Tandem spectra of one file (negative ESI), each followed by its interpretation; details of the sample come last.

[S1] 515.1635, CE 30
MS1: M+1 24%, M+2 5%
tall, >33%: [128.0354 [C5H6NO3-] / 239.0674 [C10H11N2O5-] / 257.0781 [C10H13N2O6-]]
medium, 8-33%: [146.0463 [C5H8NO4-] / 386.1217 [C17H22O10-•] / 515.1612 [C20H27N4O12- (precursor)]]
short, <8%: [110.0251 / 127.0514 / 195.0775 / 213.0884 [C9H13N2O4-] / 239.0987 / 275.0896 / 368.1110 / 497.1547]
Tentative composition C20H27N4O12-. Estimated probability 0.85. RT = 95 s

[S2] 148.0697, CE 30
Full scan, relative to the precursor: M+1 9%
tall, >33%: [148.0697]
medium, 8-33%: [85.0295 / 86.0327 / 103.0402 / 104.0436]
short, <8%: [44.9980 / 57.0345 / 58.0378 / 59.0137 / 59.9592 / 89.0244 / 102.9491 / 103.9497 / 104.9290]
Composition C6H11O4-; not identified further. What was isolated is the M+1 isotope of that ion. RT = 96 s

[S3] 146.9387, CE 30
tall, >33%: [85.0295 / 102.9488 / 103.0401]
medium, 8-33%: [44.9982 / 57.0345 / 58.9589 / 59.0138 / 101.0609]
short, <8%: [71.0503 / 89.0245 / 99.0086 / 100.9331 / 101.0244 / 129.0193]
Likely iron adduct ion: FeC2H3O4-. This scan alone may not settle the call. Estimated probability 0.95. The spectrum may be mixed. RT = 97 s

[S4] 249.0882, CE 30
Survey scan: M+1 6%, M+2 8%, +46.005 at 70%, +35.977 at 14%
tall, >33%: [113.0356 [C4H5N2O2-] / 219.0776 [C11H11N2O3- (loss of CH2O)]]
medium, 8-33%: [119.0502 [C8H7O-]]
short, <8%: [73.0628 / 83.0354 / 112.0281 / 169.0992 / 215.0047 / 219.1033]
Likely Cyclo-(D-seryl-tyrosyl), O=C1NC(Cc2ccc(O)cc2)C(=O)NC1CO or a close isomer (C12H14N2O4, [M-H]-). Class: Carboxylic acids and derivatives. Estimated probability 0.71. RT = 99 s.
Candidates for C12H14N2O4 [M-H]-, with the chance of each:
- 0.71 Cyclo-(D-seryl-tyrosyl), O=C1NC(Cc2ccc(O)cc2)C(=O)NC1CO
- 0.29 not listed

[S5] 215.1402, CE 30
tall, >33%: [171.1502 [C9H19N2O- (loss of CO2)] / 215.1402 [C10H19N2O3- (precursor)]]
medium, 8-33%: [116.0718 [C5H10NO2- (loss of C5H9NO)]]
short, <8%: [59.0135 / 68.0505 / 86.0248 [C3H4NO2-] / 88.0405 [C3H6NO2-] / 89.0245 [C3H5O3-] / 125.8731 / 126.0195 / 127.8704 / 131.0826 / 172.0614 / 178.9201]
Likely Valylvaline, CC(C)C(N)C(=O)NC(C(=O)O)C(C)C or a close isomer (C10H20N2O3, [M-H]-). Class: Carboxylic acids and derivatives. Estimated probability 0.71. The spectrum may be mixed. RT = 99 s.
Candidates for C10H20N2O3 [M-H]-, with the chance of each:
- 0.71 Valylvaline, CC(C)C(N)C(=O)NC(C(=O)O)C(C)C
- 0.29 not listed

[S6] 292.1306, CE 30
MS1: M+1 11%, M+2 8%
tall, >33%: [127.0513 [C5H7N2O2-] / 130.0872 [C6H12NO2-] / 145.0619 [C5H9N2O3-] / 156.0777 [C6H10N3O2-] / 274.1197 [C14H16N3O3- (loss of H2O)] / 292.1300 [C14H18N3O4- (precursor)]]
medium, 8-33%: [91.0553 [C7H7-] / 138.0674 [C6H8N3O-] / 213.1036 [C13H13N2O- (loss of CH5NO3)] / 230.1289 / 231.1138 [C13H15N2O2- (loss of CH3NO2)] / 248.1409 [C13H18N3O2- (loss of CO2)]]
short, <8%: [71.0252 [C2H3N2O-] / 101.0246 [C4H5O3-]]
Likely Phe-Gln, NC(=O)CCC(NC(=O)C(N)Cc1ccccc1)C(=O)O or a close isomer (C14H19N3O4, [M-H]-). Class: Carboxylic acids and derivatives. Estimated probability 0.87. RT = 99 s.
Candidates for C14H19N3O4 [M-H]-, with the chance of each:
- 0.87 Phe-Gln, NC(=O)CCC(NC(=O)C(N)Cc1ccccc1)C(=O)O
- 0.13 not listed

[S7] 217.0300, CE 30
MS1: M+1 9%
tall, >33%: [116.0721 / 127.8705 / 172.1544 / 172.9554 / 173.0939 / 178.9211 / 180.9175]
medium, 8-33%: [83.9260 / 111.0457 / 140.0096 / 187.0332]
Reads as inorganic or metal-containing ion. Estimated probability 0.80. RT = 101 s

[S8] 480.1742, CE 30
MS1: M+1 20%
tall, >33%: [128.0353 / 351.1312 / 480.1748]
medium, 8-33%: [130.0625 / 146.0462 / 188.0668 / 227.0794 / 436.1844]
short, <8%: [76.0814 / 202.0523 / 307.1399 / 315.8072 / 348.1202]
Mass differences fit C5H7NO3 to 351.1312. Small ions: 146.0462 C5H8NO4-, 128.0353 C5H6NO3-. No confident formula. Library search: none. RT = 104 s

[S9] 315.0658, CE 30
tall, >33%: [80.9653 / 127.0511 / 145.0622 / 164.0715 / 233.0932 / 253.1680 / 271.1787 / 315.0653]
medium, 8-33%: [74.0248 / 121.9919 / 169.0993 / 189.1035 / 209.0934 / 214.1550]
Formula candidates: C12H15N2O6S- (77% of fragment height). If right, neutral C12H16N2O6S, [M-H]-. Under C12H15N2O6S-: assigned ions: 233.0932 C12H13N2O3-, 209.0934 C10H13N2O3-, 189.1035 C11H13N2O-, 164.0715 C9H10NO2-, 145.0622 C5H9N2O3-, 127.0511 C5H7N2O2-, 121.9919 C2H4NO3S-, 80.9653 HO3S-, 74.0248 C2H4NO2-. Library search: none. The spectrum may be mixed. RT = 106 s

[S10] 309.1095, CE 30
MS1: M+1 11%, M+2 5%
tall, >33%: [127.0514 [C5H7N2O2-] / 180.0666 [C9H10NO3-] / 291.0977 [C14H15N2O5- (loss of H2O)]]
medium, 8-33%: [101.0723 [C4H9N2O-] / 141.0671 [C6H9N2O2-] / 185.0560 [C7H9N2O4-] / 221.1304 [C12H17N2O2- (loss of C2O4)] / 247.1091 [C13H15N2O3- (loss of CH2O3)] / 309.1118 [C14H17N2O6- (precursor)]]
short, <8%: [109.0415 [C5H5N2O-] / 119.0506 [C8H7O-] / 128.0354 [C5H6NO3-] / 146.9383 / 265.1202 [C13H17N2O4- (loss of CO2)]]
Likely alpha-Glutamyl-Tyrosine, NC(CCC(=O)O)C(=O)NC(Cc1ccc(O)cc1)C(=O)O or a close isomer (C14H18N2O6, [M-H]-). Class: Carboxylic acids and derivatives. Estimated probability 0.76. RT = 107 s.
Candidates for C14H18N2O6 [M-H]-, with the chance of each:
- 0.76 alpha-Glutamyl-Tyrosine, NC(CCC(=O)O)C(=O)NC(Cc1ccc(O)cc1)C(=O)O
- 0.24 not listed

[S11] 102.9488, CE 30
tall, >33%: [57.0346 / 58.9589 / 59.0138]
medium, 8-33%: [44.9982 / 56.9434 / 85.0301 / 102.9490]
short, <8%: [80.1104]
Mass differences fit CO2 to 58.9589. No confident formula. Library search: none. The spectrum may be mixed. RT = 108 s

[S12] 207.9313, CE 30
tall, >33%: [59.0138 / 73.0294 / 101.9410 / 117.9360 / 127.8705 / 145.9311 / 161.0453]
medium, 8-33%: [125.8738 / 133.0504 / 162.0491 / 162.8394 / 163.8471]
Reads as inorganic or metal-containing ion. Estimated probability 0.80. The spectrum may be mixed. RT = 110 s

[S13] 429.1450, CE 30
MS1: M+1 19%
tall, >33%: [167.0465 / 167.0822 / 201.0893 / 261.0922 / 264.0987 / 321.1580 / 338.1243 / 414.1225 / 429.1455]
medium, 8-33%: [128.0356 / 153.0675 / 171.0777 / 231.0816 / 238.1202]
Small ions: 171.0777 C7H11N2O3-, 167.0822 C8H11N2O2-, 128.0356 C5H6NO3-. No confident formula. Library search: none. RT = 110 s

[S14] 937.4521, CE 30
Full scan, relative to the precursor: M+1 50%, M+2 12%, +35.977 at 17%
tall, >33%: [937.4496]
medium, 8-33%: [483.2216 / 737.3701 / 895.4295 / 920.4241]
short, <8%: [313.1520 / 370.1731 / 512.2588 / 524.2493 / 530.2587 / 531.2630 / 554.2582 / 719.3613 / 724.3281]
Mass differences fit NH3 to 920.4241. No confident formula. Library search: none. RT = 111 s

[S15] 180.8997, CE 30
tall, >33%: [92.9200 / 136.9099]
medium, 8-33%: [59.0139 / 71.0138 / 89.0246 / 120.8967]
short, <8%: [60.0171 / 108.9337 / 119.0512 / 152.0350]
Reads as inorganic or metal-containing ion. Estimated probability 0.80. RT = 111 s

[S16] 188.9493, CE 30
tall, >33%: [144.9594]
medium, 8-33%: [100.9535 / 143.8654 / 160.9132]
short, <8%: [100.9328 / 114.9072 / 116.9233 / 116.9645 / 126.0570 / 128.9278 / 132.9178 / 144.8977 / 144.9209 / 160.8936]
Reads as inorganic or metal-containing ion. Estimated probability 0.80. RT = 112 s

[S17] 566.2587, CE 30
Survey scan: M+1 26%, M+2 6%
tall, >33%: [566.2582 [C24H36N7O9- (precursor)]]
medium, 8-33%: [74.0248 [C2H4NO2-] / 110.0247 [C5H4NO2-] / 186.0889 [C7H12N3O3-] / 198.1246 [C9H16N3O2-] / 242.1149 [C10H16N3O4-]]
short, <8%: [62.9186 / 153.0671 [C7H9N2O2-] / 185.0924 [C8H13N2O3-] / 340.1627 [C14H22N5O5-] / 412.1818 / 420.1909 / 491.2251 [C22H31N6O7- (loss of C2H5NO2)] / 548.2445]
C24H36N7O9-; most likely C24H37N7O9 as [M-H]-. No structure assigned. Class: Polypeptides. Estimated probability 0.81. RT = 112 s.
Candidates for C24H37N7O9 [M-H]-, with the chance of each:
- 0.10 CC(NC(=O)C1CCCN1C(=O)CNC(=O)C1CC(O)CN1C(=O)CNC(=O)C1CCCN1)C(=O)NCC(=O)O (in silico)
- 0.90 not listed

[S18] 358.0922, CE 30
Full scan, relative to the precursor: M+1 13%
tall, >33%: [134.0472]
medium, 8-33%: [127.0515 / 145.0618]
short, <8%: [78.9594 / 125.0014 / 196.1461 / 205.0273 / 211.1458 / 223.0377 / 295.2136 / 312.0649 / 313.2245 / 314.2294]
Formula candidates: C12H17N5O6P- (60% of fragment height). If right, neutral C12H18N5O6P, [M-H]-. Under C12H17N5O6P-: main product ions: 223.0377 C7H12O6P-, 205.0273 C7H10O5P-, 145.0618 C5H9N2O3-, 134.0472 C5H4N5-, 127.0515 C5H7N2O2-. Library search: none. RT = 114 s

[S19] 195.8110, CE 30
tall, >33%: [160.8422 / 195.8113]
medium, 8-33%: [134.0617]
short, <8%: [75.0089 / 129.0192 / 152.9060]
Reads as inorganic or metal-containing ion. Estimated probability 0.65. RT = 115 s

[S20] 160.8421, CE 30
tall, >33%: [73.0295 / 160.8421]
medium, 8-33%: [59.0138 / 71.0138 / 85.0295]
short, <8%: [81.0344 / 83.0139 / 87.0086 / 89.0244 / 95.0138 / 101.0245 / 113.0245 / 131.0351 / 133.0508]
No confident formula. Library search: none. The spectrum may be mixed. RT = 115 s

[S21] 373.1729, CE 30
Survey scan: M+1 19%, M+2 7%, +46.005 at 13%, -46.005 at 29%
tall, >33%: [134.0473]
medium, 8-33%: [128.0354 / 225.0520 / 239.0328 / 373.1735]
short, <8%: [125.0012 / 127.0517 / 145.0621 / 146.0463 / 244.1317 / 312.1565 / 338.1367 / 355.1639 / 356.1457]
Composition C15H25N4O7-; not identified further. Another ion of the same compound would help confirm this. RT = 115 s

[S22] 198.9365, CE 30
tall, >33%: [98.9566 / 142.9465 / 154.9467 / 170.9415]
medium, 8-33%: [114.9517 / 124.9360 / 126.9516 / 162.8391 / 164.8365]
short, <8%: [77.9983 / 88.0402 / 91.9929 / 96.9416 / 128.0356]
Reads as inorganic or metal-containing ion. Estimated probability 0.80. RT = 116 s

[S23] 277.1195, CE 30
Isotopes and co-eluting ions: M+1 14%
tall, >33%: [113.0720 [C5H9N2O-] / 277.1196 [C14H17N2O4- (precursor)]]
medium, 8-33%: [119.0504 [C8H7O-] / 163.0406 [C9H7O3-] / 170.0572 / 171.0600 / 171.0778 [C7H11N2O3-] / 233.1298 [C13H17N2O2- (loss of CO2)]]
short, <8%: [96.9698 / 107.0504 [C7H7O-] / 127.0874 / 171.9457 / 180.0656 [C9H10NO3- (loss of C5H7NO)]]
Tentatively prolyltyrosine, O=C(O)C(Cc1ccc(O)cc1)NC(=O)C1CCCN1 or a related isomer (C14H18N2O4, [M-H]-). Class: Carboxylic acids and derivatives. Estimated probability 0.64. RT = 117 s.
Candidates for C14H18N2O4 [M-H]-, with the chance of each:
- 0.64 prolyltyrosine, O=C(O)C(Cc1ccc(O)cc1)NC(=O)C1CCCN1
- 0.03 O=C(NC(=O)C1CCCN1)C(O)Cc1ccc(O)cc1 (in silico)
- 0.33 not listed

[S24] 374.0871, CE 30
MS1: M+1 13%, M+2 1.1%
tall, >33%: [134.0472 [C5H4N5-]]
medium, 8-33%: [239.0326 [C7H12O7P-]]
short, <8%: [125.0009 [C2H6O4P-] / 225.0519 / 374.0877 [C12H17N5O7P- (precursor)]]
Tentatively CCOP(=O)(O)OCC1OC(n2cnc3c(N)ncnc32)C(O)C1O or a related isomer (C12H18N5O7P, [M-H]-). Class: Purine nucleotides. Estimated probability 0.51. RT = 117 s.
Candidates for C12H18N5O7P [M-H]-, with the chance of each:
- 0.15 CCOP(=O)(O)OCC1OC(n2cnc3c(N)ncnc32)C(O)C1O
- 0.11 CCOP(=O)(O)OC1C(CO)OC(n2cnc3c(N)ncnc32)C1O (in silico)
- 0.04 CCOP(=O)(O)OC1C(O)C(CO)OC1n1cnc2c(N)ncnc21 (in silico)
- 0.70 not listed

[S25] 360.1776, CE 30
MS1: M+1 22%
tall, >33%: [128.0353 [C5H6NO3-] / 146.0459 [C5H8NO4-] / 231.1349 [C10H19N2O4-] / 272.1613 [C12H22N3O4- (loss of C3H4O3)] / 360.1773 [C15H26N3O7- (precursor)]]
medium, 8-33%: [102.0559 [C4H8NO2-] / 118.0509 [C4H8NO3-] / 169.0985 [C8H13N2O2-] / 187.1086 [C8H15N2O3-] / 316.1518 [C13H22N3O6- (loss of C2H4O)]]
short, <8%: [74.0249 [C2H4NO2-] / 186.1259 / 213.1250 [C10H17N2O3-] / 228.1720 [C11H22N3O2-]]
C15H26N3O7-; most likely C15H27N3O7 as [M-H]-. No structure assigned. Class: Polypeptides. Estimated probability 1.00. RT = 117 s.
Candidates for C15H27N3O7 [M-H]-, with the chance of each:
- 0.06 Thr-Ile-Glu, CCC(C)C(NC(=O)C(N)C(C)O)C(=O)NC(CCC(=O)O)C(=O)O
- 0.05 Thr-Leu-Glu, CC(C)CC(NC(=O)C(N)C(C)O)C(=O)NC(CCC(=O)O)C(=O)O
- 0.89 not listed

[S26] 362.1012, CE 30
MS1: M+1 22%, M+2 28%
tall, >33%: [164.0718 [C9H10NO2-]]
medium, 8-33%: [78.9588 [CClO2-] / 101.0246 [C4H5O3-] / 211.0012 [C6H8ClO6-] / 236.0932 [C12H14NO4-]]
short, <8%: [128.0353 [C5H6NO3-] / 129.0382 / 197.9146 / 322.1182]
C15H21ClNO7-; most likely C15H21NO7 as [M+Cl]-. No structure assigned. Another ion of the same compound would help confirm this. Estimated probability 0.87. RT = 118 s

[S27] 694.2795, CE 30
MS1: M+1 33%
tall, >33%: [288.1201 [C11H18N3O6-]]
medium, 8-33%: [119.0349 [C4H7O4-] / 127.0512 [C5H7N2O2-] / 142.0510 [C6H8NO3-]]
short, <8%: [89.0244 / 100.0404 / 101.0245 [C4H5O3-] / 145.0621 / 159.0777 / 181.0614 / 270.1097 [C11H16N3O5-] / 289.1237 / 483.1302]
C27H44N5O16-; most likely C27H45N5O16 as [M-H]-. No structure assigned. Estimated probability 0.99. RT = 119 s.
Candidates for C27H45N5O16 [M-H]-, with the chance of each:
- 0.19 (NAG)(NAM)-Aq, CC(=O)NC1C(OC2C(CO)OC(O)C(NC(C)=O)C2OC(C)C(=O)NC(C)C(=O)NC(CCC(=O)O)C(N)=O)OC(CO)C(O)C1O
- 0.08 glucosaminylmuramyl dipeptide, CC(=O)NC(C=O)C(OC(C)C(=O)NC(C)C(=O)NC(CCC(=O)O)C(N)=O)C(OC1OC(CO)C(O)C(O)C1NC(C)=O)C(O)CO
- 0.73 not listed

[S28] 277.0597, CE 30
tall, >33%: [113.0720 [C5H9N2O-]]
medium, 8-33%: [96.9696 [CH2ClO3-] / 119.0501 [C8H7O-] / 163.0401 [C9H7O3-] / 171.0614 / 171.0772 [C7H11N2O3-] / 199.0879 / 233.1295]
short, <8%: [107.0508 [C7H7O-] / 113.1023 / 180.0656 / 210.9127]
C10H14ClN2O5-; most likely C10H14N2O5 as [M+Cl]-. No structure assigned. Class: Carboxylic acids and derivatives. Another ion of the same compound would help confirm this. Estimated probability 0.84. The spectrum may be mixed. RT = 119 s

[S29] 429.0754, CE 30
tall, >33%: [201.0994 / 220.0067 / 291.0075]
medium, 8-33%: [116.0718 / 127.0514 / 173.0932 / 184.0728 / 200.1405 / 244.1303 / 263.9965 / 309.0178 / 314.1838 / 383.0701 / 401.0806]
Small ions: 173.0932 C7H13N2O3-, 127.0514 C5H7N2O2-, 116.0718 C5H10NO2-. Formula candidates: C12H21N4O9S2- (84% of fragment height); C11H17N4O14- (73% of fragment height). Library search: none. The spectrum may be mixed. RT = 119 s

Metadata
Source: Lacticaseibacillus casei
MS platform: Thermo Orbitrap Exploris 120
Study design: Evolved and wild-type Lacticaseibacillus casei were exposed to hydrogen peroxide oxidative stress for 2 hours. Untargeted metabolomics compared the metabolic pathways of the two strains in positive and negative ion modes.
Treatment: hydrogen peroxide oxidative stress
Dose: 1.5 mM
Genotype: wild type
Material: bacterial cells
Time: 2 hours
Method: negative ion mode, reversed phase
Medium: MRS
Study: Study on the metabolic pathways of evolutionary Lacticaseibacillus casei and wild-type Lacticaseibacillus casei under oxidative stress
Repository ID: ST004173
